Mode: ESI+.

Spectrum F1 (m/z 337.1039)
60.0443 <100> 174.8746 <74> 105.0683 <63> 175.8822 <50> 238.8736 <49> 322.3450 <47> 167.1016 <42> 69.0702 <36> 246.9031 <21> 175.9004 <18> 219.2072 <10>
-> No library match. No confident formula. Small ions: 69.0702 C5H9+, 60.0443 C2H6NO+. Retention 3.2 min.

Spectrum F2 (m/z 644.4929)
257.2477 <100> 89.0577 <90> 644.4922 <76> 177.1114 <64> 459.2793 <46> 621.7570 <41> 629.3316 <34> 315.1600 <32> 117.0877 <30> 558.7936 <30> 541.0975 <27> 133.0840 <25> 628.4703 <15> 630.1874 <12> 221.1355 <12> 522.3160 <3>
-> [M+NH4]+ of C32H66O11; probably CCCCCCCCCCCCOCCOCCOCCOCCOCCOCCOCCOCCOCCOCCO or a near isomer. Retention 3.2 min.

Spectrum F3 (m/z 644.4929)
89.0596 <100>[C4H9O2+] 57.0696 <48>[C4H9+] 133.0860 <45>[C6H13O3+] 80.0541 <42> 85.1016 <28>[C6H13+] 265.9276 <24> 328.8921 <22> 215.1263 <12> 184.0720 <7> 159.8010 <6> 282.0628 <6> 627.6337 <4> 439.9711 <3>
-> C32H70NO11+; most likely C32H66O11 as [M+NH4]+. No structure assigned. Retention 3.2 min.
Structure candidates for C32H66O11 [M+NH4]+, most likely first: CCCCCCCCCCCCOCCOCCOCCOCCOCCOCCOCCOCCOCCOCCO, p=0.46 | not listed, p=0.54

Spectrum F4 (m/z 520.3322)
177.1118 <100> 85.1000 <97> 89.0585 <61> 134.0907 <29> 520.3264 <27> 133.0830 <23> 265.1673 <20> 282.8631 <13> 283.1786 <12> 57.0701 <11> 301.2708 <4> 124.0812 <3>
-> Tentative composition C22H50NO12+. Retention 3.2 min.

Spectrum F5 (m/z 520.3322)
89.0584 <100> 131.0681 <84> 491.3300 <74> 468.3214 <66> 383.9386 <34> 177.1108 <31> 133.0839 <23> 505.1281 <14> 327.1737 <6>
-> The ion is C22H50NO12+. Retention 3.2 min.

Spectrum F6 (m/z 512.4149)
89.0597 <100>[C4H9O2+] 71.0847 <59>[C5H11+] 133.0841 <52> 85.1007 <43>[C6H13+] 496.3921 <34> 73.0645 <24>[C4H9O+] 72.0876 <20> 111.1162 <19>[C8H15+] 257.2469 <17>[C16H33O2+] 239.1479 <15>[C10H23O6+] 284.1738 <15> 58.0721 <15> 497.1343 <13> 169.1947 <13>[C12H25+] 100.1106 <10> 179.1274 <9>[C8H19O4+] 455.7817 <6> 446.7832 <6> 407.3304 <6> 495.1833 <5> 495.3995 <4> 329.2133 <3> 512.4123 <3>[C26H58NO8+ (precursor)]
-> C26H58NO8+; most likely C26H54O8 as [M+NH4]+. No structure assigned. Retention 3.2 min.
Structure candidates for C26H54O8 [M+NH4]+, most likely first: Dodecylheptaglycol, CCCCCCCCCCCCOCCOCCOCCOCCOCCOCCOCCO, p=0.46 | not listed, p=0.54

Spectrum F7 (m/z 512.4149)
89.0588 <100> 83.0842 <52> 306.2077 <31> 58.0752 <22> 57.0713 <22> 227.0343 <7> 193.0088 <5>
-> Tentative composition C26H58NO8+. Retention 3.2 min.

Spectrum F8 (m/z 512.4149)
89.0597 <100>[C4H9O2+] 67.0545 <62>[C5H7+] 57.0711 <48> 71.0838 <14> 216.9133 <7>
-> Tentatively Dodecylheptaglycol, CCCCCCCCCCCCOCCOCCOCCOCCOCCOCCOCCO or a related isomer (C26H54O8, [M+NH4]+). Retention 3.2 min.
Structure candidates for C26H54O8 [M+NH4]+, most likely first: Dodecylheptaglycol, CCCCCCCCCCCCOCCOCCOCCOCCOCCOCCOCCO, p=0.50 | not listed, p=0.50

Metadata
Instrument: 6545 Q-TOF LC/MS
Study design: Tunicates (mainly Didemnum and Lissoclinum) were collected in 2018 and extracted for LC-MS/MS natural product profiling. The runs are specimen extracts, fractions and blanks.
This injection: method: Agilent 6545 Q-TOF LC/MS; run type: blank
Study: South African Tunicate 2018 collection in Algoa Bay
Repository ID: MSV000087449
